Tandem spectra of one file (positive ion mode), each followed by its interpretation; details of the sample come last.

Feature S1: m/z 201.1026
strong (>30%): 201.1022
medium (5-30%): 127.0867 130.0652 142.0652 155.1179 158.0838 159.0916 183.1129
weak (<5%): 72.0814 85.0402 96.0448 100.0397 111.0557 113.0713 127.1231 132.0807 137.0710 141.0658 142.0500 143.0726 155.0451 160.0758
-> Neutral losses: C2H2O to 159.0916. Assigned ions: 159.0916 C10H11N2+, 142.0652 C10H8N+, 130.0652 C9H8N+. Tentatively N-(quinolin-4-ylmethyl)acetamide, CC(=O)NCc1ccnc2ccccc12 or a related isomer (C12H12N2O, [M+H]+). Confidence 0.50. Eluted at 3.7 min.
Structure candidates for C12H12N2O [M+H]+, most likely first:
N-(quinolin-4-ylmethyl)acetamide, CC(=O)NCc1ccnc2ccccc12 0.35
none of these 0.65

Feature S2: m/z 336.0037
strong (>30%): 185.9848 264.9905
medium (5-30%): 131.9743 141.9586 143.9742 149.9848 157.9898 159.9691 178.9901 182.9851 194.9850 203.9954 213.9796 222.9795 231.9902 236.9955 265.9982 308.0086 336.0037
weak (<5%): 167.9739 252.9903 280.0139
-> Reads as iron adduct ion (FeC12H12N2O6+). Confidence 0.88. Eluted at 3.8 min.

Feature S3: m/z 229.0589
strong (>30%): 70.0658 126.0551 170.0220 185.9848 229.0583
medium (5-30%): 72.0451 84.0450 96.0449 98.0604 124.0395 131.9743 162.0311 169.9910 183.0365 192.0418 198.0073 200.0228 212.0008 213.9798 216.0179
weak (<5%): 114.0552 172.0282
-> Low-mass fragments fit 126.0551 C6H8NO2+, 124.0395 C6H6NO2+, 98.0604 C5H8NO+, 96.0449 C5H6NO+, 84.0450 C4H6NO+. Eluted at 3.8 min.

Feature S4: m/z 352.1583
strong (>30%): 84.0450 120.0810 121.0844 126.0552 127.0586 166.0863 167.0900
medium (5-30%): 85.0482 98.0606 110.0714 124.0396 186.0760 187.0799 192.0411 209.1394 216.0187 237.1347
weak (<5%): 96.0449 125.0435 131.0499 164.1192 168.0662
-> Low-mass fragments fit 126.0552 C6H8NO2+, 124.0396 C6H6NO2+, 120.0810 C8H10N+, 110.0714 C5H8N3+, 84.0450 C4H6NO+. Eluted at 3.8 min.

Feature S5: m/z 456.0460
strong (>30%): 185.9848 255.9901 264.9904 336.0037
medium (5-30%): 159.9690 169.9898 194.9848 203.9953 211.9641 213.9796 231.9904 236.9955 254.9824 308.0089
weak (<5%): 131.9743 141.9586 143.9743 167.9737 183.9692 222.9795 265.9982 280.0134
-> Reads as iron adduct ion (FeC16H20N2O10+). Confidence 0.83. Eluted at 3.8 min.

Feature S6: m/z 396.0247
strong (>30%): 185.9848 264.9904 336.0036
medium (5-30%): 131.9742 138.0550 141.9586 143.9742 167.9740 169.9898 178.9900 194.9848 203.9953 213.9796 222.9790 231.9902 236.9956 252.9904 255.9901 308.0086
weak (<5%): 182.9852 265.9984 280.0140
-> Reads as iron adduct ion (FeC14H16N2O8+). Confidence 0.77. Eluted at 3.9 min.

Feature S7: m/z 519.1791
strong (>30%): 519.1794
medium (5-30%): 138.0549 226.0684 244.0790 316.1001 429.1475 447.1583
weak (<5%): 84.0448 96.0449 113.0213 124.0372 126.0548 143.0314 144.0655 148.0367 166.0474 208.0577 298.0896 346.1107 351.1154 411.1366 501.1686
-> Neutral losses: H2O to 501.1686, C8H13NO5 to 316.1001. Peaks explained: 447.1583 C16H28N2NaO11+, 226.0684 C8H13NNaO5+. [M+Na]+ of C19H32N2O13, probably (NAG)(NAM)-None, CC(=O)NC1C(OC2C(CO)OC(O)C(NC(C)=O)C2OC(C)C(=O)O)OC(CO)C(O)C1O. Confidence 0.75. Eluted at 3.9 min.
Structure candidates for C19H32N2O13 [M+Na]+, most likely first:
(NAG)(NAM)-None, CC(=O)NC1C(OC2C(CO)OC(O)C(NC(C)=O)C2OC(C)C(=O)O)OC(CO)C(O)C1O 0.75
CC(=O)NC(C=O)C(OC(C)C(=O)O)C(OC1OC(CO)C(O)C(O)C1NC(C)=O)C(O)CO 0.10
beta-MurNAc-(1->4)-GlcpNAc, CC(=O)NC1C(O)OC(CO)C(OC2OC(CO)C(O)C(OC(C)C(=O)O)C2NC(C)=O)C1O 0.03
none of these 0.12

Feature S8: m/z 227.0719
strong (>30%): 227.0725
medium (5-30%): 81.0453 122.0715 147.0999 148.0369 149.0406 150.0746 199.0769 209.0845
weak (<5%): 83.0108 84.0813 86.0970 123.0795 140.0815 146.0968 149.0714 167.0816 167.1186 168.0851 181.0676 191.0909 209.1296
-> Neutral losses: CO to 199.0769. Low-mass fragments fit 167.0816 C8H11N2O2+, 122.0715 C6H8N3+, 86.0970 C5H12N+, 81.0453 C4H5N2+. Eluted at 3.9 min.

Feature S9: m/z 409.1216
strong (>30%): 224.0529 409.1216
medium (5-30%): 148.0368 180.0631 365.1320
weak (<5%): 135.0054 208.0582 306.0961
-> Neutral losses: CO2 to 365.1320. Candidate ion formulas, none certain: C16H22N2NaO9+ 0.63. Top candidate: [M+Na]+ of C16H22N2O9. Under C16H22N2NaO9+: assigned ions: 224.0529 C8H11NNaO5+, 180.0631 C7H11NNaO3+, 148.0368 C6H7NNaO2+. Eluted at 3.9 min.

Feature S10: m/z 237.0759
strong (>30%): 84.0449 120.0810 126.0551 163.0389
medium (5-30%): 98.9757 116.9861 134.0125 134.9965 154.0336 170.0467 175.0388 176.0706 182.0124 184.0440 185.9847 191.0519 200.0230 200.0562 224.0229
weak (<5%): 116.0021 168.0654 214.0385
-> Low-mass fragments fit 126.0551 C6H8NO2+, 84.0449 C4H6NO+. Eluted at 3.9 min.

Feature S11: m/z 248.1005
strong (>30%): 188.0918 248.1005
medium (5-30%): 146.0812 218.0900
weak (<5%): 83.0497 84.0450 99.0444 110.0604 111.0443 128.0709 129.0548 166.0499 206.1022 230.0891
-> Neutral losses: CH2O to 218.0900. Fragments: 218.0900 C9H13N3NaO2+, 166.0499 C8H8NO3+, 146.0812 C6H12NO3+, 129.0548 C6H9O3+, 111.0443 C6H7O2+, 110.0604 C6H8NO+. Best ion formula, uncertain: C10H15N3NaO3+. Confidence 0.69. Eluted at 3.9 min.

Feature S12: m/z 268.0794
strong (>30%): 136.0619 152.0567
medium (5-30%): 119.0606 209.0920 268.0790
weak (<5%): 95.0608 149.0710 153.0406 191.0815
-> Low-mass fragments fit 136.0619 C5H6N5+, 119.0606 C7H7N2+. Eluted at 3.9 min.

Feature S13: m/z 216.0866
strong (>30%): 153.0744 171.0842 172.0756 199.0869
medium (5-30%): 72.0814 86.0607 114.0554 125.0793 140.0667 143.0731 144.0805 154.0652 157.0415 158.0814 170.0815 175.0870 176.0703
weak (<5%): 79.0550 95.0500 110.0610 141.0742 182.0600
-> Neutral losses: CH2O2 to 170.0815. Best ion formula, uncertain: C9H14NO5+. This spectrum alone may not be enough to confirm it. Much of the strong signal is not assigned to this ion. Eluted at 4.0 min.

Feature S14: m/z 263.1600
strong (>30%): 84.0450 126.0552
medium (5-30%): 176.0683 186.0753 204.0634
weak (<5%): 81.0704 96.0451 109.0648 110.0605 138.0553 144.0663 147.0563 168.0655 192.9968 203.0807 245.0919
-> Fragment formulas: 126.0552 C6H8NO2+, 96.0451 C5H6NO+, 84.0450 C4H6NO+. Best ion formula, uncertain: C11H23N2O5+. Confidence 0.65. Eluted at 4.0 min.

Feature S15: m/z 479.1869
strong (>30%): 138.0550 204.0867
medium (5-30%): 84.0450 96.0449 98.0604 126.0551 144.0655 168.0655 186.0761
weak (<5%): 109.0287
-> Fragments: 204.0867 C8H14NO5+, 186.0761 C8H12NO4+, 168.0655 C8H10NO3+, 144.0655 C6H10NO3+, 138.0550 C7H8NO2+, 126.0551 C6H8NO2+. Likely (NAG)(NAM)-None, CC(=O)NC1C(OC2C(CO)OC(O)C(NC(C)=O)C2OC(C)C(=O)O)OC(CO)C(O)C1O or a close isomer (C19H32N2O13, [M+H-H2O]+). Confidence 0.82. Eluted at 4.0 min.
Structure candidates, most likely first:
(NAG)(NAM)-None, CC(=O)NC1C(OC2C(CO)OC(O)C(NC(C)=O)C2OC(C)C(=O)O)OC(CO)C(O)C1O as [M+H-H2O]+ 0.35
(NAG)(anNAM)-None, CC(=O)NC1C(OC2C3COC(O3)C(NC(C)=O)C2OC(C)C(=O)O)OC(CO)C(O)C1O as [M+H]+ 0.07
beta-MurNAc-(1->4)-GlcpNAc, CC(=O)NC1C(O)OC(CO)C(OC2OC(CO)C(O)C(OC(C)C(=O)O)C2NC(C)=O)C1O as [M+H-H2O]+ 0.07
CC(=O)NC1C(OC(=O)C(C)OC2C(O)C(CO)OC(O)C2NC(C)=O)OC(CO)C(O)C1O as [M+H-H2O]+ 0.03
none of these 0.48

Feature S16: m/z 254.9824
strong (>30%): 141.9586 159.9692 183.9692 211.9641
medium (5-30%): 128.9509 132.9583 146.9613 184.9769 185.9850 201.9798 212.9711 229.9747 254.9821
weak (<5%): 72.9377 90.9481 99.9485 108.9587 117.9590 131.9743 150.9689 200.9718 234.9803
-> Reads as inorganic or metal-containing ion. Confidence 0.65. Eluted at 4.0 min.

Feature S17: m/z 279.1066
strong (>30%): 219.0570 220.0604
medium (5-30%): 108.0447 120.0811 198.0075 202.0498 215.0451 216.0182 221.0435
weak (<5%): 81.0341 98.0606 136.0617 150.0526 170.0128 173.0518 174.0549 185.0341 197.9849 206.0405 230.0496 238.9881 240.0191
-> Low-mass fragments fit 108.0447 C6H6NO+. Eluted at 4.0 min.

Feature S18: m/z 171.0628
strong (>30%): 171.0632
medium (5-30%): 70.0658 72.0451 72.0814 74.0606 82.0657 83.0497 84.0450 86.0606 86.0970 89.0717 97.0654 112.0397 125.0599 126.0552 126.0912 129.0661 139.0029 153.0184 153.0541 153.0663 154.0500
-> Low-mass fragments fit 129.0661 C5H9N2O2+, 126.0552 C6H8NO2+, 112.0397 C5H6NO2+. Eluted at 4.0 min.

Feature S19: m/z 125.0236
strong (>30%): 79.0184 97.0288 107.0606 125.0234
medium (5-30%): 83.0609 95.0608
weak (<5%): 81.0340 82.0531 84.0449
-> Neutral losses: CO to 97.0288, CH2O2 to 79.0184. Best ion formula, uncertain: C6H5O3+. Confidence 0.79. Eluted at 4.0 min.
Structure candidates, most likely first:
O=C1C=CC(O)=CC1=O as [M+H]+ (in silico) 0.08
2,5-Furandicarboxaldehyde, O=Cc1ccc(C=O)o1 as [M+H]+ 0.06
cis,cis-muconic acid, O=C(O)C=CC=CC(=O)O as [M+H-H2O]+ 0.05
2-(5-oxofuran-2-ylidene)acetaldehyde, O=CC=C1C=CC(=O)O1 as [M+H]+ 0.03
none of these 0.78

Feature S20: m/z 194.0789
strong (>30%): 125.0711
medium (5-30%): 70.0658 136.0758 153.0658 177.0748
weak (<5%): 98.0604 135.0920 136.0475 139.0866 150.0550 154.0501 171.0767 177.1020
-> Best ion formula, uncertain: C8H13NNaO3+. This ion alone may not settle the call. Much of the strong signal is not assigned to this ion. Eluted at 4.1 min.

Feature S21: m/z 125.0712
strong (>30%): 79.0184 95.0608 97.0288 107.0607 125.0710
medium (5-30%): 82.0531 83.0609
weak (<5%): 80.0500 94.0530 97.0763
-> Neutral losses: H2O to 107.0607, CH2O to 95.0608. Assigned ions: 107.0607 C6H7N2+, 79.0184 C5H3O+. Likely formula C6H8N2O ([M+H]+, ion C6H9N2O+). Confidence 0.85. Eluted at 4.1 min.
Structure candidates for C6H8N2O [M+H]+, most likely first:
2-pyrazin-2-ylethanol, OCCc1cnccn1 0.49
3-(1H-imidazol-5-yl)prop-2-en-1-ol, OCC=Cc1cnc[nH]1 0.08
none of these 0.43

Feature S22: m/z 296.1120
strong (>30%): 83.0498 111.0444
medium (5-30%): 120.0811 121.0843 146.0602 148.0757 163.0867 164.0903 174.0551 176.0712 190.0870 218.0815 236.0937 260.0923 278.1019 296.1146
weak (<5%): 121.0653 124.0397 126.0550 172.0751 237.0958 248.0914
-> Neutral losses: H2O to 278.1019, 2 H2O to 260.0923. Fragments: 278.1019 C14H16NO5+, 218.0815 C12H12NO3+, 111.0444 C6H7O2+, 83.0498 C5H7O+. Best ion formula, uncertain: C14H18NO6+. Confidence 0.77. Eluted at 4.1 min.

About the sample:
Species: Streptomyces sp. 11-1-2
MS platform: Q Exactive
Study design: Streptomyces sp. 11-1-2, a potato scab pathogen, was cultured on two nutrient-rich agar media to profile its specialized metabolites, including the phytotoxins nigericin and geldanamycin. Extracts from strain cultures were compared with medium-only controls.
Run details: genotype: wild type; material: agar culture ethyl acetate extract; strain: 11-1-2; medium: yeast extract-malt extract-starch agar; time: 14 days
Project: Metabolomics of plant pathogen Streptomyces sp. 11-1-2
